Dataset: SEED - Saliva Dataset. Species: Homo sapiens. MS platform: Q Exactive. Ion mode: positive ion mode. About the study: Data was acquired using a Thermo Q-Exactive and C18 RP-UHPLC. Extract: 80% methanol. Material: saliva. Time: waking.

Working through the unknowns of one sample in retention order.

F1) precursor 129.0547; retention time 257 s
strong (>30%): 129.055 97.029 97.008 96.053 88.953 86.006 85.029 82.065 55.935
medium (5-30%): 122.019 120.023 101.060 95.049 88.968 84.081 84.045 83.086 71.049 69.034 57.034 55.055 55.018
Losses from the precursor: CO to 101.060, CH4O to 97.029, C2H4O2 to 69.034, C2H2O3 to 55.055. Low-mass fragments fit 101.060 C5H9O2+, 97.029 C5H5O2+, 95.049 C6H7O+, 85.029 C4H5O2+, 84.045 C4H6NO+, 71.049 C4H7O+, 69.034 C4H5O+, 57.034 C3H5O+, 55.055 C4H7+, 55.018 C3H3O+. Possible markers: 84.045 (glutamate or glutamine fragment).

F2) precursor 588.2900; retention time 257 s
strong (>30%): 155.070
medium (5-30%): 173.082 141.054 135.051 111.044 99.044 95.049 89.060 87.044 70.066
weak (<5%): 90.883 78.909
Low-mass fragments fit 155.070 C8H11O3+, 141.054 C7H9O3+, 111.044 C6H7O2+, 99.044 C5H7O2+, 95.049 C6H7O+, 89.060 C4H9O2+, 87.044 C4H7O2+, 70.066 C4H8N+.

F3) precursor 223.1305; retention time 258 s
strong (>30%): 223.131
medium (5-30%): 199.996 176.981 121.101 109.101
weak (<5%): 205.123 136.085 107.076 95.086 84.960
Reads as inorganic or metal-containing ion. A better scan would help confirm this. (p = 0.78)

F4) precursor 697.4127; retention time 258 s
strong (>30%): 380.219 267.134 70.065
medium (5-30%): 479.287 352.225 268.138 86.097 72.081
Low-mass fragments fit 86.097 C5H12N+, 72.081 C4H10N+, 70.065 C4H8N+. Possible markers: 70.065 (proline immonium).

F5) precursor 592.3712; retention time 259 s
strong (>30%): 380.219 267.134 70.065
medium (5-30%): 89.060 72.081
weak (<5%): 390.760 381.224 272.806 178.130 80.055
Low-mass fragments fit 89.060 C4H9O2+, 72.081 C4H10N+, 70.065 C4H8N+. Possible markers: 70.065 (proline immonium).

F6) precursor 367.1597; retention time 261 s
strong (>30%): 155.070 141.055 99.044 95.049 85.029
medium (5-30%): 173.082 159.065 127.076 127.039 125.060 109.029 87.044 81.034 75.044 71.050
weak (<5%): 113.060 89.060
Tentative composition C15H27O10+. (p = 0.88).
Assigned peaks: 173.082 C8H13O4+; 159.065 C7H11O4+; 155.070 C8H11O3+; 141.055 C7H9O3+; 127.076 C7H11O2+; 127.039 C6H7O3+; 125.060 C7H9O2+; 113.060 C6H9O2+; 109.029 C6H5O2+; 99.044 C5H7O2+; 95.049 C6H7O+; 89.060 C4H9O2+; 87.044 C4H7O2+; 85.029 C4H5O2+; 81.034 C5H5O+; 75.044 C3H7O2+; 71.050 C4H7O+

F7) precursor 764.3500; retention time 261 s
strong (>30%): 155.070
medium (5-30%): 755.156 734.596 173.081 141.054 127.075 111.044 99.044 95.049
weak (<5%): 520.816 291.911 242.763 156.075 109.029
Low-mass fragments fit 155.070 C8H11O3+, 141.054 C7H9O3+, 127.075 C7H11O2+, 111.044 C6H7O2+, 99.044 C5H7O2+, 95.049 C6H7O+.

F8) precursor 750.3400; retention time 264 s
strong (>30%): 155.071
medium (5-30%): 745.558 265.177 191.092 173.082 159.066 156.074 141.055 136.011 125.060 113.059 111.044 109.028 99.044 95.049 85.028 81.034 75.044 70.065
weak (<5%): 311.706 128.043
Low-mass fragments fit 155.071 C8H11O3+, 141.055 C7H9O3+, 125.060 C7H9O2+, 113.059 C6H9O2+, 111.044 C6H7O2+, 109.028 C6H5O2+, 99.044 C5H7O2+, 95.049 C6H7O+, 85.028 C4H5O2+, 81.034 C5H5O+, 75.044 C3H7O2+, 70.065 C4H8N+.

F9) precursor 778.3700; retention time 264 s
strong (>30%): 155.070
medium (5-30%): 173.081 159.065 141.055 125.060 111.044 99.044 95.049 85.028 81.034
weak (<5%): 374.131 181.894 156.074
Tentative composition C32H60NO20+. (p = 0.66).
Assigned peaks: 173.081 C8H13O4+; 159.065 C7H11O4+; 155.070 C8H11O3+; 141.055 C7H9O3+; 125.060 C7H9O2+; 111.044 C6H7O2+; 99.044 C5H7O2+; 95.049 C6H7O+; 85.028 C4H5O2+; 81.034 C5H5O+

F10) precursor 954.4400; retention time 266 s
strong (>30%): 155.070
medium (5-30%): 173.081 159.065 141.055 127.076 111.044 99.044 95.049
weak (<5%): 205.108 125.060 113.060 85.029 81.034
Low-mass fragments fit 173.081 C8H13O4+, 159.065 C7H11O4+, 155.070 C8H11O3+, 141.055 C7H9O3+, 127.076 C7H11O2+, 111.044 C6H7O2+, 99.044 C5H7O2+, 95.049 C6H7O+.

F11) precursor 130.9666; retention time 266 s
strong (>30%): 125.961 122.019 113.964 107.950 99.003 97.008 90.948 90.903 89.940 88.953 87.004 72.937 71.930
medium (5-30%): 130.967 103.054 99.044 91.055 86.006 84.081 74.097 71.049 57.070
Probably not a sample metabolite as such: iron adduct ion, FeC2H5NO2+. (p = 0.97)

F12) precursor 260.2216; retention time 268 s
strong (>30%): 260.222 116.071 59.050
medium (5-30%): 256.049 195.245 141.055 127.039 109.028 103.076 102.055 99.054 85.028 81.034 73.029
Tentatively CCCCCCCCCCNC(C(=O)O)C(C)O or a related isomer (C14H29NO3, [M+H]+). A better scan would help confirm this. (p = 0.56).
Assigned peaks: 260.222 C14H30NO3+ precursor; 116.071 C5H10NO2+; 103.076 C5H11O2+; 102.055 C4H8NO2+; 85.028 C4H5O2+; 81.034 C5H5O+; 73.029 C3H5O2+; 59.050 C3H7O+
Candidates for C14H29NO3 [M+H]+, with the chance of each: CCCCCCCCCCNC(C(=O)O)C(C)O (0.56); CCCCCCCCC(C)NC(C(=O)O)C(C)O (0.04); something else (0.40)

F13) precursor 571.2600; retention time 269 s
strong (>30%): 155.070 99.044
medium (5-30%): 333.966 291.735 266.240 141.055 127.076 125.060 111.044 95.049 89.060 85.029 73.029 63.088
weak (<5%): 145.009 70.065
C24H43O15+; most likely C24H42O15 as [M+H]+. No structure assigned. (p = 0.72).
Assigned peaks: 155.070 C8H11O3+; 141.055 C7H9O3+; 127.076 C7H11O2+; 125.060 C7H9O2+; 111.044 C6H7O2+; 99.044 C5H7O2+; 95.049 C6H7O+; 89.060 C4H9O2+; 85.029 C4H5O2+; 73.029 C3H5O2+
Candidates for C24H44O16 [M+H-H2O]+, with the chance of each: COCC1OC(OC2C(COC)OC(OC3C(COC)OC(O)C(OC)C3O)C(OC)C2O)C(OC)C(O)C1O (0.14); COCC1OC(OC2C(COC)OC(OC3C(COC)OC(O)C(O)C3OC)C(O)C2OC)C(O)C(OC)C1O (0.06); COC1C(O)OC(CO)C(OC2OC(CO)C(OC3OC(CO)C(O)C(OC)C3OC)C(OC)C2OC)C1OC (0.04); something else (0.76)

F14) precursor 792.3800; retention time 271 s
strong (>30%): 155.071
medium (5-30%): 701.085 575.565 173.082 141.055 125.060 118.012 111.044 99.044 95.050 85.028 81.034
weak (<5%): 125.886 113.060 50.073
Low-mass fragments fit 155.071 C8H11O3+, 141.055 C7H9O3+, 125.060 C7H9O2+, 111.044 C6H7O2+, 99.044 C5H7O2+, 95.050 C6H7O+, 85.028 C4H5O2+, 81.034 C5H5O+.

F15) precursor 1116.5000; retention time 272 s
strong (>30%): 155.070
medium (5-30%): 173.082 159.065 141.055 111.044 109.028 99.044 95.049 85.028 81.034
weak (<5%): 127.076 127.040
Low-mass fragments fit 159.065 C7H11O4+, 155.070 C8H11O3+, 141.055 C7H9O3+, 111.044 C6H7O2+, 109.028 C6H5O2+, 99.044 C5H7O2+, 95.049 C6H7O+, 85.028 C4H5O2+, 81.034 C5H5O+.

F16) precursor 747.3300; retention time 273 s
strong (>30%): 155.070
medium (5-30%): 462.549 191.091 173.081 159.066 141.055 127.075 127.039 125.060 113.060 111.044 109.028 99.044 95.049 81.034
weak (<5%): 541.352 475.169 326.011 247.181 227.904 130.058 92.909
Low-mass fragments fit 173.081 C8H13O4+, 159.066 C7H11O4+, 155.070 C8H11O3+, 141.055 C7H9O3+, 127.075 C7H11O2+, 127.039 C6H7O3+, 125.060 C7H9O2+, 113.060 C6H9O2+, 111.044 C6H7O2+, 109.028 C6H5O2+, 99.044 C5H7O2+, 95.049 C6H7O+, 81.034 C5H5O+.

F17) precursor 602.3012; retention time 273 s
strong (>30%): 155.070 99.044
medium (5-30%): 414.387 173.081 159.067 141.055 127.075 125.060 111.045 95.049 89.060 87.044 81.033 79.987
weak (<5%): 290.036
C25H48NO15+; most likely C25H44O15 as [M+NH4]+. No structure assigned. (p = 0.87).
Assigned peaks: 173.081 C8H13O4+; 155.070 C8H11O3+; 141.055 C7H9O3+; 127.075 C7H11O2+; 125.060 C7H9O2+; 111.045 C6H7O2+; 99.044 C5H7O2+; 95.049 C6H7O+; 89.060 C4H9O2+; 87.044 C4H7O2+; 81.033 C5H5O+

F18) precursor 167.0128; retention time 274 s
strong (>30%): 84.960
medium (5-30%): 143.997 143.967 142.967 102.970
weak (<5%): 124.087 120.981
Probably not a sample metabolite as such: calcium adduct ion, CaC5H7N2O2+. (p = 0.86)

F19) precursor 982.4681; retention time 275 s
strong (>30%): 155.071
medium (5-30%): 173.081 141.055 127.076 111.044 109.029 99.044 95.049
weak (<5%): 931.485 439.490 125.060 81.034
Low-mass fragments fit 155.071 C8H11O3+, 141.055 C7H9O3+, 127.076 C7H11O2+, 111.044 C6H7O2+, 109.029 C6H5O2+, 99.044 C5H7O2+, 95.049 C6H7O+.

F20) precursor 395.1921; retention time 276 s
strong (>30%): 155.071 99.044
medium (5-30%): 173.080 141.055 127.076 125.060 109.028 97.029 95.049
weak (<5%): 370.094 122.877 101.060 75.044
C17H31O10+; most likely C17H30O10 as [M+H]+. No structure assigned. (p = 0.79).
Assigned peaks: 173.080 C8H13O4+; 155.071 C8H11O3+; 141.055 C7H9O3+; 127.076 C7H11O2+; 125.060 C7H9O2+; 109.028 C6H5O2+; 101.060 C5H9O2+; 99.044 C5H7O2+; 97.029 C5H5O2+; 95.049 C6H7O+; 75.044 C3H7O2+
Candidates for C17H30O10 [M+H]+, with the chance of each: COCC1OC(OC2C3COC(O3)C(OC)C2OC)C(OC)C(OC)C1O (in silico) (0.10); COCC1OC(OC2C3COC(O3)C(O)C2OC)C(OC)C(OC)C1OC (in silico) (0.03); COCC1OC(OC2C=C(OC)C(O)OC2CO)C(OC)C(OC)C1OC (0.03); COCC1OC(OC2C3COC(O3)C(OC)C2OC)C(O)C(OC)C1OC (in silico) (0.03); something else (0.81)

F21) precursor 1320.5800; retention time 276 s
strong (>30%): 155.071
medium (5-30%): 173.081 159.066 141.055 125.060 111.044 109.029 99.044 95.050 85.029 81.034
Low-mass fragments fit 173.081 C8H13O4+, 159.066 C7H11O4+, 155.071 C8H11O3+, 141.055 C7H9O3+, 125.060 C7H9O2+, 111.044 C6H7O2+, 109.029 C6H5O2+, 99.044 C5H7O2+, 95.050 C6H7O+, 85.029 C4H5O2+, 81.034 C5H5O+.

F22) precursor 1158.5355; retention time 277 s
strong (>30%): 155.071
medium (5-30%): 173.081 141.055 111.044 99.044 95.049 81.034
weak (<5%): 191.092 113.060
Tentative composition C48H88NO30+. (p = 0.58).
Assigned peaks: 191.092 C8H15O5+; 173.081 C8H13O4+; 155.071 C8H11O3+; 141.055 C7H9O3+; 113.060 C6H9O2+; 111.044 C6H7O2+; 99.044 C5H7O2+; 95.049 C6H7O+; 81.034 C5H5O+
Candidates for C48H84O30 [M+NH4]+, with the chance of each: COCC1OC2OC3C(COC)OC(OC4C(COC)OC(OC5C(COC)OC(OC6C(COC)OC(OC7C(COC)OC(OC1C(O)C2OC)C(OC)C7O)C(OC)C6O)C(OC)C5O)C(OC)C4O)C(OC)C3O (0.30); COC1C2OC(CO)C(OC3OC(CO)C(OC4OC(CO)C(OC5OC(CO)C(OC6OC(CO)C(OC7OC(CO)C(O2)C(OC)C7OC)C(OC)C6OC)C(OC)C5OC)C(OC)C4OC)C(OC)C3OC)C1OC (0.08); something else (0.62)
